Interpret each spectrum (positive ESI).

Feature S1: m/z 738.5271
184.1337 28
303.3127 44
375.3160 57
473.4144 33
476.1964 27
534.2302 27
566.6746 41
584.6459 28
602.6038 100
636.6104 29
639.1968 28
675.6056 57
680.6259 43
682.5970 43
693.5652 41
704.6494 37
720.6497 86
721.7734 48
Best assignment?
Main product ions: 473.4144 C28H58O3P+, 184.1337 C10H18NO2+. Ion formula probably C38H77NO10P+. Some main peaks are unassigned, so the spectrum may be mixed. RT = 2473 s

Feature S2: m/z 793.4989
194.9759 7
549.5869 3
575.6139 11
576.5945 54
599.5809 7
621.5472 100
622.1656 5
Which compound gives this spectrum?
Ion C42H75NaO10P+, likely [M+Na]+ of C42H75O10P; structure open. Class: Glycerophospholipids. A better scan would help confirm this. RT = 2519 s

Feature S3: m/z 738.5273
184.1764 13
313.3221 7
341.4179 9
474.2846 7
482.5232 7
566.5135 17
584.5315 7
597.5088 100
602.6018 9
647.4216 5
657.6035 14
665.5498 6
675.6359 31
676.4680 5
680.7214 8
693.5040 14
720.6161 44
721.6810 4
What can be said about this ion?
Precursor loses C2H8NO4P to 597.5088. Ion formula probably C38H77NO10P+. RT = 2535 s

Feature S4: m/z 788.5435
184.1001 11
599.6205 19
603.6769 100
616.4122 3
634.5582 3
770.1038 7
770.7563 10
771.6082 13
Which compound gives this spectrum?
Ion formula probably C42H79NO10P+. Some main peaks are unassigned, so the spectrum may be mixed. RT = 2556 s

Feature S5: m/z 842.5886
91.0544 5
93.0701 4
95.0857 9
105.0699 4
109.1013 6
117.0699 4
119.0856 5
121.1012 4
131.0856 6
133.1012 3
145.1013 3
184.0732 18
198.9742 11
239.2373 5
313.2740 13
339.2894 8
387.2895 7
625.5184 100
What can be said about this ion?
A weak lead: PC 38:4;O2, C46H84NO10P, [M+H]+. The call may need more than this one scan. RT = 2563 s

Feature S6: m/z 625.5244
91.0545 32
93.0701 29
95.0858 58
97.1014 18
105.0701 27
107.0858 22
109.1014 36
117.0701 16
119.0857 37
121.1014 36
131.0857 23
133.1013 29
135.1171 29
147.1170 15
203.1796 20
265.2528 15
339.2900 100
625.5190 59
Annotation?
Low-mass fragments fit 119.0857 C9H11+, 109.1014 C8H13+, 95.0858 C7H11+. Formula: undetermined. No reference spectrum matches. RT = 2626 s

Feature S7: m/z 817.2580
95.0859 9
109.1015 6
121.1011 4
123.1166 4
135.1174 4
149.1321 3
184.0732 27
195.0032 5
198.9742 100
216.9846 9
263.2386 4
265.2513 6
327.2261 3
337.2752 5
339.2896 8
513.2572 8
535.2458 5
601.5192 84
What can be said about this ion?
Low-mass fragments fit 109.1015 C8H13+, 95.0859 C7H11+. Formula: undetermined. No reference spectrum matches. RT = 2633 s

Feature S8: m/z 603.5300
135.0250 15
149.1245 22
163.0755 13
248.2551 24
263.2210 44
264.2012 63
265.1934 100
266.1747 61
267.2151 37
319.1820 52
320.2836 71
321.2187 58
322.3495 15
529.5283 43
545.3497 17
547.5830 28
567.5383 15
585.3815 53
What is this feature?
Precursor loses C2H2O3 to 529.5283. Formula: undetermined. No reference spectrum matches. RT = 2653 s

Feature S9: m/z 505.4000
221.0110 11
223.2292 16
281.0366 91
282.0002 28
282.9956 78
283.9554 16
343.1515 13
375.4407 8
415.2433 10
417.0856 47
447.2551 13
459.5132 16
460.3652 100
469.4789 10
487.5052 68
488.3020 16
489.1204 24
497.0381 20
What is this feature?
Ion formula probably C30H53N2O4+. Some main peaks are unassigned, so the spectrum may be mixed. RT = 2749 s

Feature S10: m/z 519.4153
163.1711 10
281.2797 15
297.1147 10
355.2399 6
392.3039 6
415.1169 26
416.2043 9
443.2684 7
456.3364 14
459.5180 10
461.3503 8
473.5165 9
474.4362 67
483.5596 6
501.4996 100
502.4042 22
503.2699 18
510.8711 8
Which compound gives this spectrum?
Ion formula probably C31H55N2O4+. This ion alone may not settle the call. Some main peaks are unassigned, so the spectrum may be mixed. RT = 2792 s

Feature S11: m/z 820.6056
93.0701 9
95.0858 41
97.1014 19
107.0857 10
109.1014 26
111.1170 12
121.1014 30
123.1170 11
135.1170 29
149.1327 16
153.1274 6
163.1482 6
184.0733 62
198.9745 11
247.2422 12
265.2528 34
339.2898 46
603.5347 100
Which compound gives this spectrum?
Ion formula probably C44H87NO10P+. RT = 2882 s

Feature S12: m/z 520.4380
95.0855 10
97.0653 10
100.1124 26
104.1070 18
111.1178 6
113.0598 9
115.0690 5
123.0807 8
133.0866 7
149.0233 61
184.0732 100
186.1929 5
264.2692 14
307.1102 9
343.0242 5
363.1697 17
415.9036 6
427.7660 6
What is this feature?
Low-mass fragments fit 104.1070 C5H14NO+, 100.1124 C6H14N+, 95.0855 C7H11+. Ranked ion formulas (unconfirmed): C29H62NO4S+ (67% of fragment height). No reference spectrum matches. RT = 2883 s

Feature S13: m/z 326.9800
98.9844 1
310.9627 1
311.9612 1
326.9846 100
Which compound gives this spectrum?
Reads as inorganic or metal-containing ion. RT = 2888 s

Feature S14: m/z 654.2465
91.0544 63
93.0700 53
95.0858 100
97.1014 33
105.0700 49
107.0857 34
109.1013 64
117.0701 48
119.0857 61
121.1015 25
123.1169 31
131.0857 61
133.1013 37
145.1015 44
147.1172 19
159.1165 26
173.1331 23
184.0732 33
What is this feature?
Ranked ion formulas (unconfirmed): C23H44NO20+ (100% of fragment height); C41H36NO7+ (100% of fragment height). Under C23H44NO20+: main product ions: 109.1013 C8H13+, 95.0858 C7H11+. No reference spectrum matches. RT = 2943 s

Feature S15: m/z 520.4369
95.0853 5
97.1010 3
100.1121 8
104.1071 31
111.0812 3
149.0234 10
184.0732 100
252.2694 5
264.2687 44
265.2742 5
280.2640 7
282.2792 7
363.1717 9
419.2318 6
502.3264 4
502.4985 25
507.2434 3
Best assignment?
Low-mass fragments fit 104.1071 C5H14NO+, 100.1121 C6H14N+. Formula: undetermined. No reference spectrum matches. RT = 2948 s

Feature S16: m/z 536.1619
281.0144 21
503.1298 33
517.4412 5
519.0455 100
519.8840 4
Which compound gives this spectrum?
Reads as siloxane background ion. A better scan would help confirm this. RT = 2972 s

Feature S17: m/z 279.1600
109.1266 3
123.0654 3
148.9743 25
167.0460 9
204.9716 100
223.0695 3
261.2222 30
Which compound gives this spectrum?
Ion formula probably C16H23O4+. A better scan would help confirm this. Some main peaks are unassigned, so the spectrum may be mixed. RT = 3101 s

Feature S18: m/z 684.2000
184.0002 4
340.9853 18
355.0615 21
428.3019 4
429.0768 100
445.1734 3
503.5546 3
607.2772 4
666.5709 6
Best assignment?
Reads as siloxane background ion. A better scan would help confirm this. RT = 3105 s

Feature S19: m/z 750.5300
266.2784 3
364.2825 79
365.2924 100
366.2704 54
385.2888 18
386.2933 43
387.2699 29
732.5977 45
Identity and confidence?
Ranked ion formulas (unconfirmed): C39H77NO10P+ (79% of fragment height). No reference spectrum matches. RT = 3199 s

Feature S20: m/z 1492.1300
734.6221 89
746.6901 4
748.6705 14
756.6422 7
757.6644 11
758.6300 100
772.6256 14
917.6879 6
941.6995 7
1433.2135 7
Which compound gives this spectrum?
Ion formula probably C82H161N2O16P2+. This ion alone may not settle the call. Some main peaks are unassigned, so the spectrum may be mixed. RT = 3232 s

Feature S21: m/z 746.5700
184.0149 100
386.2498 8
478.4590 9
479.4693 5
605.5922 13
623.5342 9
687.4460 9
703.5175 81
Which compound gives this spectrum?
A weak lead: PC 33:1, C41H80NO8P, [M+H]+. A better scan would help confirm this. RT = 3252 s

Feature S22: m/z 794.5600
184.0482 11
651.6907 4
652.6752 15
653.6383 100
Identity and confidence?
Ion formula probably C45H79NO8P+. The selected precursor is its M+2 isotope peak. RT = 3329 s

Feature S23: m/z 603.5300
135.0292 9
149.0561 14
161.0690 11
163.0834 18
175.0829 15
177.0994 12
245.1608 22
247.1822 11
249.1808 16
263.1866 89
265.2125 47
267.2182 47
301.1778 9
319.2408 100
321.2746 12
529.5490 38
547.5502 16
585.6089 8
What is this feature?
Ranked ion formulas (unconfirmed): C34H71N2O6+ (70% of fragment height). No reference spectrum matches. RT = 3374 s

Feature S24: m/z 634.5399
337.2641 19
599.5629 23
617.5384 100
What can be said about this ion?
Ion formula probably C39H72NO5+. RT = 3386 s

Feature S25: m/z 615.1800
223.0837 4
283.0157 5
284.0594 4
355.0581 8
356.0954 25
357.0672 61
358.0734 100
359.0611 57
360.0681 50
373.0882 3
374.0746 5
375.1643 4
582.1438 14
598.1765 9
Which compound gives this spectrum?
Ranked ion formulas (unconfirmed): C33H31N2O8S+ (100% of fragment height). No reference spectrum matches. RT = 3448 s

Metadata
Sample origin: Mus musculus
MS platform: LTQ Orbitrap Velos
Preparation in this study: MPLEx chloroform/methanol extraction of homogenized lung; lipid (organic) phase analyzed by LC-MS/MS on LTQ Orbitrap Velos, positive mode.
Time: 7 days
Material: lung
Method: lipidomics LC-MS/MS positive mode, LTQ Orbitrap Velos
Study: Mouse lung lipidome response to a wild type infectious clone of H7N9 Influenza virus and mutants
